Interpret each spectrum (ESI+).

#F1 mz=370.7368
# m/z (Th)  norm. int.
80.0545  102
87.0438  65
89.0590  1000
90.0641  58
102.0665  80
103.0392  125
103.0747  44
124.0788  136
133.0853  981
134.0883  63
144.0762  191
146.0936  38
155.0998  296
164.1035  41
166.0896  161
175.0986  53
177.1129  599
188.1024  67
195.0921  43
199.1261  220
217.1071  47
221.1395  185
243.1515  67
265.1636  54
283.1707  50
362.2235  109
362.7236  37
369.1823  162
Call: Fragments with one fitting formula: 103.0392 C4H7O3+, 89.0590 C4H9O2+, 87.0438 C4H7O2+. No confident formula. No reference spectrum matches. Elutes at 188 s.

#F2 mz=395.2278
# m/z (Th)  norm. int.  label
87.0450  101
89.0593  1000  C4H9O2+
102.0679  141
103.0386  514  C4H7O3+
124.0801  72
131.0699  84  C6H11O3+
133.0856  989  C6H13O3+
134.0874  60
144.0779  341
146.0963  81
147.0640  115  C6H11O4+
151.0674  131
155.0975  112
166.0908  314
173.0803  141  C8H13O4+
177.1121  526  C8H17O4+
178.1148  69
188.1044  329
195.0931  119
199.1259  124
210.1170  124
217.1051  165  C10H17O5+
221.1378  173  C10H21O5+
239.1207  96
243.1517  63
265.1681  73
283.1806  67
395.2312  59  C18H35O9+ precursor
Call: Ion formula probably C18H35O9+. Another ion of the same compound would help confirm this. Elutes at 192 s.

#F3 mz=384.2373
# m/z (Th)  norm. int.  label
80.0542  176
87.0439  84  C4H7O2+
89.0590  854  C4H9O2+
102.0676  182
103.0389  131  C4H7O3+
107.0713  31
111.0731  63
124.0802  271
131.0707  57  C6H11O3+
133.0857  1000  C6H13O3+
146.0938  102
155.0990  248
164.1027  55
168.1065  48
173.0817  45
177.1122  477  C8H17O4+
199.1246  100
221.1388  122  C10H21O5+
243.1540  37
265.1614  37
Call: Ion formula probably C20H34NO6+. A better scan would help confirm this. Elutes at 192 s.

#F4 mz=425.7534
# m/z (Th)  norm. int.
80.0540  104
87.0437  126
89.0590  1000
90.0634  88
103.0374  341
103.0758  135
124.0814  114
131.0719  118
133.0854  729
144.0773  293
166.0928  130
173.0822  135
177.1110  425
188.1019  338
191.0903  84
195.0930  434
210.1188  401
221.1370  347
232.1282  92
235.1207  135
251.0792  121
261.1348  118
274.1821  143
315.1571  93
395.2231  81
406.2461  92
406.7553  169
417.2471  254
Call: Fragments with one fitting formula: 103.0758 C5H11O2+, 89.0590 C4H9O2+, 87.0437 C4H7O2+. No confident formula. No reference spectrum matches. Elutes at 196 s.

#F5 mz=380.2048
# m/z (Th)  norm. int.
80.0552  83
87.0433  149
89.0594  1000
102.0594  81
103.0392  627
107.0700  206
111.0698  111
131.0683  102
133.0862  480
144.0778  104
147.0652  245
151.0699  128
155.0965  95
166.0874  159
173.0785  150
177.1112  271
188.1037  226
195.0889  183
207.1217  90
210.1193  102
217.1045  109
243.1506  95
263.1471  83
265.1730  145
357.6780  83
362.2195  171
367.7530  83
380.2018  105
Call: Likely magnesium adduct ion: MgC17H30N3O5+. Elutes at 191 s.

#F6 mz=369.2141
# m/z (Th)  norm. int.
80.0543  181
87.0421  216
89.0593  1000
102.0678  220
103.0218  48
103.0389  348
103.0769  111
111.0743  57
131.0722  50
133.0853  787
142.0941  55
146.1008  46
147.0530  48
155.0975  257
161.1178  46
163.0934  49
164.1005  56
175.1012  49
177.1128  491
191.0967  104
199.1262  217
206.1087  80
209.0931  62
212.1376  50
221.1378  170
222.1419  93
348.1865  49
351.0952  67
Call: Likely magnesium adduct ion: MgC15H36NO5Cl+. Elutes at 191 s.

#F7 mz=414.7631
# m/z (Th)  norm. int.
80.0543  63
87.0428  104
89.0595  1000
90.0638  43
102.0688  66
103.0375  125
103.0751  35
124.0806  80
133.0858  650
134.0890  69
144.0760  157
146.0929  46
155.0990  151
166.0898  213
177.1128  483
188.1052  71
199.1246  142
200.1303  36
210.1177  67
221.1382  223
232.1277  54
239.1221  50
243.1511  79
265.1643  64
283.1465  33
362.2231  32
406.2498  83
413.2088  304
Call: Fragments with one fitting formula: 144.0760 C5H10N3O2+, 89.0595 C4H9O2+, 87.0428 C4H7O2+. No confident formula. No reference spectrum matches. Elutes at 195 s.

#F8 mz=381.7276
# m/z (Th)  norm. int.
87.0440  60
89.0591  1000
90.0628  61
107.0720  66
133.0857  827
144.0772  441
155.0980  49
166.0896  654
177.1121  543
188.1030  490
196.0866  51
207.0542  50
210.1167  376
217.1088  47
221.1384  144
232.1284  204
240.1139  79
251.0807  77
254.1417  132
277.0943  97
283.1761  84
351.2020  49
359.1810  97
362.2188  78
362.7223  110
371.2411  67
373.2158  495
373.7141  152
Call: Fragments with one fitting formula: 89.0591 C4H9O2+, 87.0440 C4H7O2+. No confident formula. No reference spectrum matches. Elutes at 189 s.

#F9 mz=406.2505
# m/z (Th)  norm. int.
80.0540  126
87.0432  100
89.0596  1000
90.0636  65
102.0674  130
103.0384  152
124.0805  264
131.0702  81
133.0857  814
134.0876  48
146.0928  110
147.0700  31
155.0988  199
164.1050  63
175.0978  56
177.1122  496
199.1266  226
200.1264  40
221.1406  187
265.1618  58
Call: Fragments with one fitting formula: 131.0702 C6H11O3+, 103.0384 C4H7O3+, 89.0596 C4H9O2+, 87.0432 C4H7O2+. No confident formula. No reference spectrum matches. Elutes at 194 s.

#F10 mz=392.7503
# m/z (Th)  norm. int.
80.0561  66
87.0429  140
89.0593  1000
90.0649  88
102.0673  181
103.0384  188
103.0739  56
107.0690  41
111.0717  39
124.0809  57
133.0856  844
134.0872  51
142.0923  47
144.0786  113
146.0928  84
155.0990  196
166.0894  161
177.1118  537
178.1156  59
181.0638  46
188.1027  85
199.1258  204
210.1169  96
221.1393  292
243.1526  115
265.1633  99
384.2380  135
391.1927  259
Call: Fragments with one fitting formula: 103.0384 C4H7O3+, 89.0593 C4H9O2+, 87.0429 C4H7O2+. No confident formula. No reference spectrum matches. Elutes at 192 s.

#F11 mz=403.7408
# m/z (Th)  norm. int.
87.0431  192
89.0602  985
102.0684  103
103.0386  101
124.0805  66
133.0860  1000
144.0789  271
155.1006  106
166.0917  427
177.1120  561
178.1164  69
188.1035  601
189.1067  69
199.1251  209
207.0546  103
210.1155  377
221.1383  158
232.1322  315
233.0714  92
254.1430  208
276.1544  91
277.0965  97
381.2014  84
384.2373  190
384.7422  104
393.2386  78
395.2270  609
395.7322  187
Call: Fragments with one fitting formula: 133.0860 C6H13O3+, 103.0386 C4H7O3+, 89.0602 C4H9O2+, 87.0431 C4H7O2+. No confident formula. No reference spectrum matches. Elutes at 192 s.

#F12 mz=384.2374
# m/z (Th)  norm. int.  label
80.0548  142
87.0430  54  C4H7O2+
89.0594  1000  C4H9O2+
90.0635  41
102.0671  132
103.0388  150  C4H7O3+
103.0741  72  C5H11O2+
107.0691  80  C4H11O3+
111.0723  32
124.0807  183
131.0710  46
133.0856  978  C6H13O3+
134.0874  45
142.0897  37
146.0945  88
151.0672  44
155.1003  277
164.1043  45
168.1071  52
175.0965  66  C8H15O4+
177.1127  618  C8H17O4+
199.1260  118
221.1390  115  C10H21O5+
235.1173  45  C10H19O6+
265.1647  30
Call: Ion formula probably C20H34NO6+. A better scan would help confirm this. Elutes at 192 s.

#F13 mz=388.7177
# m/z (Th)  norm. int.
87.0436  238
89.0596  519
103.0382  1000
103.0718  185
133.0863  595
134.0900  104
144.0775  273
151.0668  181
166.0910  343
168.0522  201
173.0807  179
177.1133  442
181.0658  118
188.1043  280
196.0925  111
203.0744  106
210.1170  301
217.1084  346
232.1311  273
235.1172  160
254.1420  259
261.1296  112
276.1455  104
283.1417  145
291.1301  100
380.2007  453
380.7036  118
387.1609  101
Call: Fragments with one fitting formula: 133.0863 C6H13O3+, 103.0382 C4H7O3+, 89.0596 C4H9O2+, 87.0436 C4H7O2+. No confident formula. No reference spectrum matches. Elutes at 190 s.

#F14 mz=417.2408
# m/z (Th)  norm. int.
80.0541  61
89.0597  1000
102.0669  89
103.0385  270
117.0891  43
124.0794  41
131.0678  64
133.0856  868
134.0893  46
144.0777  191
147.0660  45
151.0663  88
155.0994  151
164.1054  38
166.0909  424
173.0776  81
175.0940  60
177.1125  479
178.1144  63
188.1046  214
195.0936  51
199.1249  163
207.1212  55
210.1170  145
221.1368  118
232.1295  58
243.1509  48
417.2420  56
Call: Fragments with one fitting formula: 103.0385 C4H7O3+, 89.0597 C4H9O2+. No confident formula. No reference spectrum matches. Elutes at 194 s.

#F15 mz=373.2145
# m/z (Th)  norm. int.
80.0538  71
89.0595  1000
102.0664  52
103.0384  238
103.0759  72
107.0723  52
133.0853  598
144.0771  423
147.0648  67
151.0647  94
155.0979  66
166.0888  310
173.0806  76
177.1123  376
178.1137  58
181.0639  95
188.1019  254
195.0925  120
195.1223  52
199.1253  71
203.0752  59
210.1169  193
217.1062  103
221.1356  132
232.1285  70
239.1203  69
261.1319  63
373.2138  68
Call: Likely magnesium adduct ion: MgC11H33N4O8+. Elutes at 189 s.

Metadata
Species: Homo sapiens
MS platform: maXis
Study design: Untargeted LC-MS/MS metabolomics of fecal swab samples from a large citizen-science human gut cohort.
Clinical group: unhealthy (not otherwise specified)
Material: feces
Extract: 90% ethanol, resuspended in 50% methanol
Title: AmericanGut3K dataset
Repository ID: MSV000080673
